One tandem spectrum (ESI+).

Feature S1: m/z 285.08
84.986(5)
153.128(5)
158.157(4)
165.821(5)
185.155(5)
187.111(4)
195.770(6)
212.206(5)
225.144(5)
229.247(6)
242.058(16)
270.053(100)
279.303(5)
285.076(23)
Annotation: Formula: undetermined. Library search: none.

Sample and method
Mass spectrometer: LTQ Orbitrap
Run type: standard
Extract: 75% methanol with 0.1% formic acid
Material: polyphenol standard compound
Study: MSn study of polyphenol standards
Tags: Reference compounds, Standards, Polyphenols, Flavonoids, MSn fragmentation, Spectral trees
